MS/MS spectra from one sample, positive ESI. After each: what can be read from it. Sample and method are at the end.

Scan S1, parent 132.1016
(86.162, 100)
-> Best ion formula, uncertain: C6H14NO2+. A better scan would help confirm this. Much of the strong signal is not assigned to this ion. Elutes at 12.1 min. Collision energy 35.

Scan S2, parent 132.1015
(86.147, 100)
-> Best ion formula, uncertain: C6H14NO2+. A better scan would help confirm this. Much of the strong signal is not assigned to this ion. Elutes at 12.1 min. Collision energy 35.

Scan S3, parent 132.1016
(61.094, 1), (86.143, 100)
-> Best ion formula, uncertain: C6H14NO2+. A better scan would help confirm this. Much of the strong signal is not assigned to this ion. Elutes at 12.2 min. Collision energy 35.

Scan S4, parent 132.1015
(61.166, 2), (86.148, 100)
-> Best ion formula, uncertain: C6H14NO2+. A better scan would help confirm this. Much of the strong signal is not assigned to this ion. The spectrum may be mixed. Elutes at 12.2 min. Collision energy 35.

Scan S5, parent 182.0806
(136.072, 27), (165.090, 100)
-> Best ion formula, uncertain: C9H12NO3+. A better scan would help confirm this. Much of the strong signal is not assigned to this ion. Elutes at 12.2 min. Collision energy 35.

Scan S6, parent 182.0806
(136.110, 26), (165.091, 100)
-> Composition C9H12NO3+; not identified further. A better scan would help confirm this. Much of the strong signal is not assigned to this ion. Elutes at 12.2 min. Collision energy 35.

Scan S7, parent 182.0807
(136.076, 25) "C8H10NO+ (loss of CH2O2)", (165.055, 100) "C9H9O3+ (loss of NH3)"
-> Composition C9H12NO3+; not identified further. A better scan would help confirm this. (p = 0.92). Elutes at 12.2 min. Collision energy 35.
Candidates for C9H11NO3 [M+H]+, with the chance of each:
- 0.14 Tyrosine, NC(Cc1ccc(O)cc1)C(=O)O
- 0.86 something else

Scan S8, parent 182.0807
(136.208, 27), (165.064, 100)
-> Composition C9H12NO3+; not identified further. A better scan would help confirm this. Much of the strong signal is not assigned to this ion. Elutes at 12.3 min. Collision energy 35.

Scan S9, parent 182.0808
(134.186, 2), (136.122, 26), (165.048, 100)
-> Composition C9H12NO3+; not identified further. A better scan would help confirm this. Much of the strong signal is not assigned to this ion. Elutes at 12.3 min. Collision energy 35.

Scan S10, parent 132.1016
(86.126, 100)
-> Best ion formula, uncertain: C6H14NO2+. A better scan would help confirm this. Much of the strong signal is not assigned to this ion. The spectrum may be mixed. Elutes at 12.5 min. Collision energy 35.

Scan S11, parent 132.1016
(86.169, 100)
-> Best ion formula, uncertain: C6H14NO2+. A better scan would help confirm this. Much of the strong signal is not assigned to this ion. Elutes at 12.5 min. Collision energy 35.

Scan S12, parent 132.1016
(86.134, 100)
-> Best ion formula, uncertain: C6H14NO2+. A better scan would help confirm this. Much of the strong signal is not assigned to this ion. Elutes at 12.5 min. Collision energy 35.

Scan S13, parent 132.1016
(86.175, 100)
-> Best ion formula, uncertain: C6H14NO2+. A better scan would help confirm this. Much of the strong signal is not assigned to this ion. Elutes at 12.6 min. Collision energy 35.

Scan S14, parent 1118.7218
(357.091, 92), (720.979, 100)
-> Best ion formula, uncertain: C60H96N9O11+. This ion alone may not settle the call. Much of the strong signal is not assigned to this ion. Elutes at 12.7 min. Collision energy 35.

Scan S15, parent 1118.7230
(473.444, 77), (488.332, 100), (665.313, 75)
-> Best ion formula, uncertain: C60H96N9O11+. This ion alone may not settle the call. (p = 0.82). Elutes at 12.8 min. Collision energy 35.

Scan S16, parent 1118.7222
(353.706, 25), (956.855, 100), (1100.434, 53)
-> Best ion formula, uncertain: C60H96N9O11+. This ion alone may not settle the call. Much of the strong signal is not assigned to this ion. Elutes at 12.8 min. Collision energy 35.

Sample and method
Study organism: Brassica oleracea var. capitata
MS platform: LTQ-FT (Thermo Fisher Scientific)
Sample: organism: Brassica oleracea var. capitata; cultivar: Satsukiou; tissue: leaf
Data set: Comparison of leaf metabolites among cabbage varieties
Accession: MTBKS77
